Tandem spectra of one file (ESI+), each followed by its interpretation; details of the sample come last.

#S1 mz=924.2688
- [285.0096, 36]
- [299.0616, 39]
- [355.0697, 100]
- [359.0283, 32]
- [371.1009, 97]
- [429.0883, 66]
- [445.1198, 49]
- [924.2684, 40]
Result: Likely siloxane background ion.

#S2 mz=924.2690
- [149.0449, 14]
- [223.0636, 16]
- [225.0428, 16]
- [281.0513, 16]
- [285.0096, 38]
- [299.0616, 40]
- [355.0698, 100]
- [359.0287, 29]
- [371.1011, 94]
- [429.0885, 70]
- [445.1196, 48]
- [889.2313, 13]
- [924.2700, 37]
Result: Losses from the precursor: H2O + NH3 to 889.2313. By mass alone: 149.0449 C5H9O5+. Formula: undetermined. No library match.

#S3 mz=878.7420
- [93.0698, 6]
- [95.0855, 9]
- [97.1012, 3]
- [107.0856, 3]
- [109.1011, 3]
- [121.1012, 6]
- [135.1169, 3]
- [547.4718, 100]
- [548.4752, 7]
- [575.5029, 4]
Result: By mass alone: 121.1012 C9H13+, 95.0855 C7H11+, 93.0698 C7H9+. Formula: undetermined. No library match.

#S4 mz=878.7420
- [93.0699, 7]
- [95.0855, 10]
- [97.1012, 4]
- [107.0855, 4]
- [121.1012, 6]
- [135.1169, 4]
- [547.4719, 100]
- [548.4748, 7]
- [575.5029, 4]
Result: By mass alone: 121.1012 C9H13+, 95.0855 C7H11+, 93.0699 C7H9+. Formula: undetermined. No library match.

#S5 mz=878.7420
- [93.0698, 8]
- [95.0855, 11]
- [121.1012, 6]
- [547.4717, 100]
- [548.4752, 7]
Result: By mass alone: 121.1012 C9H13+, 95.0855 C7H11+, 93.0698 C7H9+. Formula: undetermined. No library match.

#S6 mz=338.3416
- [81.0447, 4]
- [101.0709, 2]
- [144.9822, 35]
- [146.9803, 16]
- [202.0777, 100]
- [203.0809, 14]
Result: The ion is C22H44NO+. A better scan would help confirm this. Much of the strong signal is not assigned to this ion.

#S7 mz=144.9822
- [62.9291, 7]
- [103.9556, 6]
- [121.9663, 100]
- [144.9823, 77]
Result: Likely inorganic or metal-containing ion.

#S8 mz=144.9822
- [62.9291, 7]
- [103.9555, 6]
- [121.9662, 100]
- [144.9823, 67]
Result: Likely inorganic or metal-containing ion.

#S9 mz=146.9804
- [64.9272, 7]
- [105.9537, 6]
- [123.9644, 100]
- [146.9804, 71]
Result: Likely magnesium adduct ion: MgC2H4N2O2Cl+.

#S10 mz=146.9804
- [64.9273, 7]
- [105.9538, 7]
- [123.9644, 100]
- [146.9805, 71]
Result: Likely magnesium adduct ion: MgC2H4N2O2Cl+.

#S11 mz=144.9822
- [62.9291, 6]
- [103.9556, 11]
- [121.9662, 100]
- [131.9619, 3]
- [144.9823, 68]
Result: Likely inorganic or metal-containing ion.

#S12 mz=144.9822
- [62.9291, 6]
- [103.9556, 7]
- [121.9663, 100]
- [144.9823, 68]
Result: Likely inorganic or metal-containing ion.

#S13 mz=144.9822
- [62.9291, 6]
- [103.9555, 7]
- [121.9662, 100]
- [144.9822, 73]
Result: Likely inorganic or metal-containing ion.

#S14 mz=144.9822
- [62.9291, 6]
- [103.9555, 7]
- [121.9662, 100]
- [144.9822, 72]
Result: Likely inorganic or metal-containing ion.

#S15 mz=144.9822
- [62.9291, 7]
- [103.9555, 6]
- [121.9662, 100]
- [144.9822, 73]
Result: Likely inorganic or metal-containing ion.

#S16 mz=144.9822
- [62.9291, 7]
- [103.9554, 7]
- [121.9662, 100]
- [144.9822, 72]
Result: Likely inorganic or metal-containing ion.

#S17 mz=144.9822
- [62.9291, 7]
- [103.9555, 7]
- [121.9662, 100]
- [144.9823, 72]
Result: Likely inorganic or metal-containing ion.

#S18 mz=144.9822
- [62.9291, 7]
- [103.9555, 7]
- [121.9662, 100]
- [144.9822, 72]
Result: Likely inorganic or metal-containing ion.

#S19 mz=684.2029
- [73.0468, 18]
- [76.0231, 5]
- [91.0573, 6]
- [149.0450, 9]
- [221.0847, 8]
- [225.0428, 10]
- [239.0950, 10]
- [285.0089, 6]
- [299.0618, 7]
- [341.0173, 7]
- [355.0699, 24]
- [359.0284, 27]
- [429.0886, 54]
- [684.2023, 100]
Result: Likely siloxane background ion.

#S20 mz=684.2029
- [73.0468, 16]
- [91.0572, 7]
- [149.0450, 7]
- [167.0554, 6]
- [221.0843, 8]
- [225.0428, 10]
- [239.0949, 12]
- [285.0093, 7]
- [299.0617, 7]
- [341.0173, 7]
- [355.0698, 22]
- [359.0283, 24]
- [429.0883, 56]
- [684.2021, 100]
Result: Likely siloxane background ion.

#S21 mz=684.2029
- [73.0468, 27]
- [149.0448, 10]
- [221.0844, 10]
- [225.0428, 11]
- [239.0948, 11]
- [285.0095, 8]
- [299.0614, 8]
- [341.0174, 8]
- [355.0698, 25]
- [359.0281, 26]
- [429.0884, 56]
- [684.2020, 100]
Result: Likely siloxane background ion.

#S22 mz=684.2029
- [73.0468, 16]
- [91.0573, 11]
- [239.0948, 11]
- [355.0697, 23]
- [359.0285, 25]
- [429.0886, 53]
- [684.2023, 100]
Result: Likely siloxane background ion.

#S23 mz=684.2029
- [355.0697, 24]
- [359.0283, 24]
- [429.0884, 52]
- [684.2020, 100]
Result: Likely siloxane background ion. A better scan would help confirm this.

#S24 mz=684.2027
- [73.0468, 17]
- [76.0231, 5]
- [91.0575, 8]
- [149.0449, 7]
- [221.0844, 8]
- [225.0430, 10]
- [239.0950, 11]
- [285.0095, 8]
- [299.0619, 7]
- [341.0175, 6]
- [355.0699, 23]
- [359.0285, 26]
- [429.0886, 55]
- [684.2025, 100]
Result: Likely siloxane background ion.

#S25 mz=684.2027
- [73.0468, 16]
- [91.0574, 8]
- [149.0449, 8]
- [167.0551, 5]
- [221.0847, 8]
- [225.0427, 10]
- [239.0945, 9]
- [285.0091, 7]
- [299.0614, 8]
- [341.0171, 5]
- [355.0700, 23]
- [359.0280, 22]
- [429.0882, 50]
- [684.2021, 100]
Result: Likely siloxane background ion.

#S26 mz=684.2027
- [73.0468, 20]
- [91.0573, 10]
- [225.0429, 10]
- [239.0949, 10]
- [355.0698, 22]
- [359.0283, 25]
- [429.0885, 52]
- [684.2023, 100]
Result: Likely siloxane background ion.

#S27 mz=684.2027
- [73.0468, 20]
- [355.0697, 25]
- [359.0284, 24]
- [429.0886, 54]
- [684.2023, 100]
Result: Likely siloxane background ion. A better scan would help confirm this.

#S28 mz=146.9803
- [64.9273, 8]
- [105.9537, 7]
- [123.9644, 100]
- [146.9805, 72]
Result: Likely magnesium adduct ion: MgC2H4N2O2Cl+.

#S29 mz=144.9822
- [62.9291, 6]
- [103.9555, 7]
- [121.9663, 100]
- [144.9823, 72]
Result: Likely inorganic or metal-containing ion.
